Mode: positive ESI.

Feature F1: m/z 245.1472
+++ (> 50 %): 209.1286 [C11H17N2O2+ (2 H2O lost)]
++ (10–50 %): 95.0825, 97.0992 [C7H13+ (C4H8N2O4 lost)], 99.0440 [C5H7O2+ (C6H14N2O2 lost)], 107.0855 [C8H11+ (C3H10N2O4 lost)], 123.0797 [C8H11O+ (C3H10N2O3 lost)], 138.0911 [C8H12NO+ (C3H9NO3 lost)], 139.0380, 140.1080, 156.0675, 158.1156 [C8H16NO2+ (C3H5NO2 lost)], 166.1213 [C10H16NO+ (CH5NO3 lost)], 184.1328 [C10H18NO2+ (CH3NO2 lost)], 227.1349
ID: Best ion formula, uncertain: C11H21N2O4+. Retention 2.9 min.

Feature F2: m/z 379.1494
+++ (> 50 %): 226.0863 [C14H12NO2+ (C4H11NO5 lost)], 241.0970 [C14H13N2O2+ (C4H10O5 lost)], 287.1023 [C15H15N2O4+ (C3H8O3 lost)], 301.1154 [C16H17N2O4+ (C2H6O3 lost)], 347.1217 [C17H19N2O6+ (CH4O lost)]
++ (10–50 %): 138.0530 [C7H8NO2+], 166.0487 [C8H8NO3+], 182.0801 [C9H12NO3+ (C9H11NO4 lost)], 268.0956 [C16H14NO3+ (C2H9NO4 lost)], 269.0911 [C15H13N2O3+ (C3H10O4 lost)], 283.1072 [C16H15N2O3+ (C2H8O4 lost)], 286.1069 [C16H16NO4+ (C2H7NO3 lost)], 319.1301 [C16H19N2O5+ (C2H4O2 lost)], 348.1260
ID: Best ion formula, uncertain: C18H23N2O7+. Retention 2.9 min.

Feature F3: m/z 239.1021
+++ (> 50 %): 162.0545 [C9H8NO2+ (C2H7NO2 lost)], 180.0649 [C9H10NO3+ (C2H5NO lost)], 208.0599 [C10H10NO4+ (CH5N lost)]
++ (10–50 %): 134.0601 [C8H8NO+ (C3H7NO3 lost)], 190.0505 [C10H8NO3+ (CH7NO lost)], 207.0744 [C10H11N2O3+ (CH4O lost)], 209.0622
+ (≤ 10 %): 106.0635 [C7H8N+ (C4H7NO4 lost)], 148.0399 [C8H6NO2+ (C3H9NO2 lost)], 162.0154, 163.0550, 178.0808, 180.0317, 181.0695
ID: Best ion formula, uncertain: C11H15N2O4+. Retention 3.0 min.

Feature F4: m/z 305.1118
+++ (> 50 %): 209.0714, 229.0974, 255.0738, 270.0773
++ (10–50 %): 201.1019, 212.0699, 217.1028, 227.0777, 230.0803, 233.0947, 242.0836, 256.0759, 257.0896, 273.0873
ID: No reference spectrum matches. Formula: undetermined. Neutral losses: C2H5NO2 to 230.0803. Retention 3.1 min.

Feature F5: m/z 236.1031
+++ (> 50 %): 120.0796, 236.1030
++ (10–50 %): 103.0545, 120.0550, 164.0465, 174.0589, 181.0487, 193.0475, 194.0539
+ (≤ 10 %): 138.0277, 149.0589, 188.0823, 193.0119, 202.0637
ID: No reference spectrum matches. Formula candidates: C11H14N3O3+ 0.44. Low-mass fragments fit 138.0277 C5H4N3O2+, 103.0545 C8H7+. Retention 3.1 min.

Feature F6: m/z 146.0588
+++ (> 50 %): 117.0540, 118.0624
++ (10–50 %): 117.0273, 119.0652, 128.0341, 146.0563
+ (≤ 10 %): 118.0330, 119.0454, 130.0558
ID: The ion is C9H8NO+. A better scan would help confirm this. Retention 3.2 min.

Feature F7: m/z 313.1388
+++ (> 50 %): 204.1020 [C12H14NO2+ (C2H7NO4 lost)], 222.1115 [C12H16NO3+ (C2H5NO3 lost)], 249.1225 [C13H17N2O3+ (CH2O2 + H2O lost)]
++ (10–50 %): 162.0910 [C10H12NO+ (C4H9NO5 lost)], 176.0980, 205.1054, 223.1173, 247.0788, 250.1289, 267.1324 [C13H19N2O4+ (CH2O2 lost)]
+ (≤ 10 %): 166.0410, 188.1108, 248.0767, 268.1386
ID: C14H21N2O6+; most likely C14H20N2O6 as [M+H]+. No structure assigned. Retention 3.4 min.

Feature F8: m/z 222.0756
+++ (> 50 %): 120.0798 [C8H10N+ (C3H2O4 lost)], 162.0539 [C9H8NO2+ (C2H4O2 lost)]
++ (10–50 %): 103.0518, 106.0654 [C7H8N+ (C4H4O4 lost)], 134.0583 [C8H8NO+ (C3H4O3 lost)], 148.0337, 163.0575, 180.0627, 190.0492 [C10H8NO3+ (CH4O lost)], 208.0593 [C10H10NO4+ (CH2 lost)]
+ (≤ 10 %): 105.0644, 121.0811, 135.0648, 181.0713
ID: C11H12NO4+; most likely C11H11NO4 as [M+H]+. No structure assigned. Retention 3.4 min.

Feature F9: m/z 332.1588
+++ (> 50 %): 241.0943 [C14H13N2O2+ (C3H9NO2 lost)]
++ (10–50 %): 213.1006 [C13H13N2O+ (C4H9NO3 lost)], 226.0719, 227.0726, 229.0950 [C13H13N2O2+ (C4H9NO2 lost)], 240.0857, 242.0957, 255.1132 [C15H15N2O2+ (C2H7NO2 lost)], 256.1133, 257.1306, 267.1132 [C16H15N2O2+ (CH7NO2 lost)], 271.0979, 283.1049 [C16H15N2O3+ (CH7NO lost)], 305.1175
ID: The ion is C17H22N3O4+. A better scan would help confirm this. Retention 3.4 min.
Candidates for C17H18N2O4 [M+NH4]+, with the chance of each: DMCM, CCc1c(C(=O)OC)ncc2[nH]c3cc(OC)c(OC)cc3c12, p=30%; CCc1cnc(C(=O)OC)c2[nH]c3cc(OC)c(OC)cc3c12, p=4%; none of these, p=66%

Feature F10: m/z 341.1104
+++ (> 50 %): 164.0711 [C9H10NO2+ (C7H8NNaO3 lost)]
++ (10–50 %): 136.0727 [C6H11NNaO+], 137.0766, 165.0742, 196.0952 [C10H14NO3+ (C6H4NNaO2 lost)], 233.0342
+ (≤ 10 %): 133.0836, 159.1138, 180.0448, 213.0905 [C14H13O2+ (C2H5N2NaO3 lost)], 242.0990 [C11H16NO5+ (C5H2NNa lost)], 267.0487, 279.0727, 327.0960 [C15H16N2NaO5+ (CH2 lost)]
ID: Best ion formula, uncertain: C16H18N2NaO5+. This ion alone may not settle the call. Retention 3.5 min.

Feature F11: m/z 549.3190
+++ (> 50 %): 335.2346, 460.2499 [C26H38NO4S+ (H11NO4 lost)]
++ (10–50 %): 126.0200 [C2H8NO3S+], 208.0621 [C7H14NO4S+], 209.1304, 227.1424 [C16H19O+], 253.1572, 317.2237 [C16H33N2O2S+], 336.2388, 353.2456, 461.2535, 478.2586 [C26H40NO5S+ (H9NO3 lost)]
+ (≤ 10 %): 225.1637 [C17H21+], 479.2611
ID: Best ion formula, uncertain: C26H49N2O8S+. This ion alone may not settle the call. Retention 3.5 min.

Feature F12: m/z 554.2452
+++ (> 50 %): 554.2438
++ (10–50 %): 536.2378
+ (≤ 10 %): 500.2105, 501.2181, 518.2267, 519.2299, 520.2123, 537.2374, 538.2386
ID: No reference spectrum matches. Formula candidates: C27H37N3NaO8+ 0.11. Neutral losses: 3 H2O to 500.2105. Retention 3.7 min.

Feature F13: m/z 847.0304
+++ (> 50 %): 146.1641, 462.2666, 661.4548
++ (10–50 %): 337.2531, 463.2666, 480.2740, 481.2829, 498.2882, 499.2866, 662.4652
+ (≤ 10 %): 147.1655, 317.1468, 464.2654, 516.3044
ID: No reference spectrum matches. Formula: undetermined. Low-mass fragments fit 146.1641 C7H20N3+. Retention 3.9 min.

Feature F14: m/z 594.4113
+++ (> 50 %): 147.1111 [C6H15N2O2+], 594.4120 [C32H56N3O7+ precursor]
++ (10–50 %): 129.1005 [C6H13N2O+], 130.0867 [C6H12NO2+], 204.1344, 319.2408 [C24H31+], 337.2518, 518.1900, 540.3815 [C32H50N3O4+ (3 H2O lost)], 541.3801 [C29H53N2O7+ (C3H3N lost)], 558.3922 [C32H52N3O5+ (2 H2O lost)], 559.3879, 576.4019 [C32H54N3O6+ (H2O lost)], 577.4078
ID: Tentatively CC(CCC(=O)NCC(=O)NC(CCCCN)C(=O)O)C1CCC2C3C(O)CC4CC(O)CCC4(C)C3CC(O)C12C or a related isomer (C32H55N3O7, [M+H]+). Retention 4.3 min.
Candidates for C32H55N3O7 [M+H]+, with the chance of each: CC(CCC(=O)NCC(=O)NC(CCCCN)C(=O)O)C1CCC2C3C(O)CC4CC(O)CCC4(C)C3CC(O)C12C, p=55%; CC(CCC(=O)NCC(=O)NCCCCC(N)C(=O)O)C1CCC2C3C(O)CC4CC(O)CCC4(C)C3CC(O)C12C, p=15%; none of these, p=30%

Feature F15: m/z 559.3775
+++ (> 50 %): 464.2816
++ (10–50 %): 208.0562, 321.2600, 339.2679, 465.2901
+ (≤ 10 %): 126.0153, 133.0856, 161.1284, 201.1574, 215.1826, 229.1964, 302.1413, 328.1519, 354.1762
ID: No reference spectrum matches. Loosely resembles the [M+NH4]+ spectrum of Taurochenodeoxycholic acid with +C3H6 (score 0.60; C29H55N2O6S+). Formula: undetermined. Retention 4.5 min.

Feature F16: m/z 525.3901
+++ (> 50 %): 148.0033, 337.2519, 412.2831 [C26H38NO3+ (C3H15NO3 lost)]
++ (10–50 %): 158.0793 [C7H12NO3+], 209.1327 [C16H17+], 213.1657, 227.1392 [C11H19N2O3+], 319.2375 [C19H31N2O2+], 361.2516, 397.2686, 413.2903, 430.2980, 486.2647, 487.2651
ID: Tentatively Val-CA, CC(C)C(NC(=O)CCC(C)C1CCC2C3C(O)CC4CC(O)CCC4(C)C3CC(O)C12C)C(=O)O or a related isomer (C29H49NO6, [M+NH4]+). Retention 4.7 min.
Candidates for C29H49NO6 [M+NH4]+, with the chance of each: CC(C)OC(=O)CNC(=O)CCC(C)C1CCC2C3C(O)CC4CC(O)CCC4(C)C3CC(O)C12C, p=12%; Val-CA, CC(C)C(NC(=O)CCC(C)C1CCC2C3C(O)CC4CC(O)CCC4(C)C3CC(O)C12C)C(=O)O, p=5%; CCC1C(O)C2C(CC(O)C3(C)C(C(C)CCC(=O)NCCC(=O)O)CCC23)C2(C)CCC(O)CC12, p=5%; CC(CCC(=O)NCCCCC(=O)O)C1CCC2C3C(O)CC4CC(O)CCC4(C)C3CC(O)C12C (in silico), p=4%; none of these, p=74%

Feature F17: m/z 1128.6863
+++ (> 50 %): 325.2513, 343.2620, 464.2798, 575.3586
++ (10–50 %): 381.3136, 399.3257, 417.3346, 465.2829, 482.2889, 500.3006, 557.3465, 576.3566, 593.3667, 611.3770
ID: C58H102N3O14S2+; most likely C29H49NO7S as [2M+NH4]+. No structure assigned. This ion alone may not settle the call. Retention 4.7 min.

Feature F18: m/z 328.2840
+++ (> 50 %): 128.1415 [C8H18N+]
++ (10–50 %): 129.1464, 168.1383 [C10H18NO+ (C9H20O2 lost)], 200.1657
+ (≤ 10 %): 105.0719, 109.0979, 125.1014, 152.0580, 153.0676, 251.0544
ID: Best ion formula, uncertain: C19H38NO3+. Retention 4.9 min.

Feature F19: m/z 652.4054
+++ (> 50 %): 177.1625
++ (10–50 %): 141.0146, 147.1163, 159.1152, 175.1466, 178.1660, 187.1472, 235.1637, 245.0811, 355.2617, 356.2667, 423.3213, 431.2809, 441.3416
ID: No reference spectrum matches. Formula: undetermined. Low-mass fragments fit 147.1163 C11H15+. Retention 4.9 min.

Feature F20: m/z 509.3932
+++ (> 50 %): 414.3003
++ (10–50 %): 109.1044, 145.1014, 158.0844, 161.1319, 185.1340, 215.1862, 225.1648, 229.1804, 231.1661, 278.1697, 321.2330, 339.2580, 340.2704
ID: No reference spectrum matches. Formula: undetermined. Low-mass fragments fit 161.1319 C12H17+, 145.1014 C11H13+. Retention 5.1 min.

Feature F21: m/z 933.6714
+++ (> 50 %): 412.2824, 413.2998 [C27H41O3+], 414.2995, 431.3104 [C27H43O4+]
++ (10–50 %): 337.2506 [C24H33O+], 415.3029, 430.2939, 432.3107, 433.3154, 448.3058, 450.3194, 466.3149, 467.3170, 484.3606
ID: C54H93O12+; most likely C27H46O6 as [2M+H]+. No structure assigned. This ion alone may not settle the call. Retention 5.2 min.

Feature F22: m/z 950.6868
+++ (> 50 %): 412.2824 [C26H38NO3+], 413.2996 [C27H41O3+], 430.2938 [C26H40NO4+], 431.3088, 466.3148 [C26H44NO6+], 484.3614 [C27H50NO6+]
++ (10–50 %): 414.3014 [C26H40NO3+], 415.3034, 432.3132, 448.3041 [C26H42NO5+], 449.3100, 464.2830 [C22H42NO9+], 467.3182, 485.3636
ID: Best ion formula, uncertain: C54H96NO12+. This ion alone may not settle the call. Retention 5.2 min.

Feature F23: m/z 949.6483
+++ (> 50 %): 412.2827, 430.2943, 466.3142
++ (10–50 %): 337.2528 [C24H33O+], 413.2868, 414.2998 [C26H40NO3+], 415.3027, 431.3006, 432.3046, 448.3044, 449.3098, 450.3159, 464.2816, 467.3173
ID: The ion is C54H90N2NaO10+. A better scan would help confirm this. Retention 5.3 min.

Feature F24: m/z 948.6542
+++ (> 50 %): 412.2827 [C26H38NO3+], 430.2943 [C26H40NO4+], 448.3052 [C26H42NO5+], 466.3149
++ (10–50 %): 337.2500 [C24H33O+], 413.2891, 414.2971, 431.2999, 449.3111, 464.2790, 467.3188
+ (≤ 10 %): 432.3087 [C26H42NO4+], 468.3195, 484.3545
ID: Best ion formula, uncertain: C52H90N3O12+. This ion alone may not settle the call. Retention 5.4 min.

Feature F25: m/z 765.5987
+++ (> 50 %): 282.2774 [C18H36NO+]
++ (10–50 %): 283.2825, 300.2872 [C18H38NO2+]
+ (≤ 10 %): 252.2681, 301.2921, 414.2978 [C26H40NO3+]
ID: Tentatively the lipid HexCer 38:5;O2 (C44H77NO8, [M+NH4]+). Retention 5.5 min.

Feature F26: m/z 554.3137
+++ (> 50 %): 149.0955 [C10H13O+], 177.1640 [C13H21+], 189.1643 [C14H21+], 203.1444 [C11H23OS+], 439.3248 [C26H47O3S+ (C3HNO4 lost)]
++ (10–50 %): 159.1166 [C12H15+], 173.1324 [C13H17+], 175.1488 [C13H19+], 185.1335 [C11H21S+], 203.1789 [C15H23+], 217.1548, 231.1376 [C15H19O2+], 249.1480 [C15H21O3+], 421.3026
ID: Best ion formula, uncertain: C29H48NO7S+. Retention 5.5 min.

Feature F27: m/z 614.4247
+++ (> 50 %): 367.3336
++ (10–50 %): 141.0161 [C6H5O4+], 149.1310 [C11H17+], 203.1795 [C15H23+], 215.1778 [C16H23+], 229.1937 [C17H25+], 255.2122, 257.2241 [C19H29+], 282.2794 [C18H36NO+], 284.2925 [C18H38NO+], 302.3044 [C18H40NO2+], 368.3365, 385.3435 [C27H45O+]
+ (≤ 10 %): 285.2943
ID: Best ion formula, uncertain: C33H60NO9+. Retention 5.5 min.

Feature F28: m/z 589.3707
+++ (> 50 %): 587.3553
++ (10–50 %): 203.1420 [C14H19O+], 217.1572 [C15H21O+], 243.1729 [C17H23O+], 255.1722 [C18H23O+], 411.3239 [C28H43O2+ (C6H10O6 lost)], 589.3639 [C34H53O8+ precursor]
+ (≤ 10 %): 189.1272 [C13H17O+], 203.1765 [C15H23+], 204.1464, 229.1575 [C16H21O+], 244.1787, 393.3126 [C28H41O+ (C6H12O7 lost)], 412.3322
ID: Best ion formula, uncertain: C34H53O8+. Retention 5.6 min.

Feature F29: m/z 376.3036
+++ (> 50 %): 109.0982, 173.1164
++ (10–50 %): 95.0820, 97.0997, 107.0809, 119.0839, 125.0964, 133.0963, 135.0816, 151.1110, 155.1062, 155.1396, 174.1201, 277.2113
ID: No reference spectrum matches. Formula: undetermined. Low-mass fragments fit 125.0964 C8H13O+, 97.0997 C7H13+. Retention 5.7 min.

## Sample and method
Source given for the study: animalia
MS platform: maXis
Preparation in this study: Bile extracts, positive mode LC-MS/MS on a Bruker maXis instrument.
Material: bile
Method: positive mode LC-MS/MS, maXis
Project: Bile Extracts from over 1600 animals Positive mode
Keywords: Bile Acids, Animals, Bile Salts
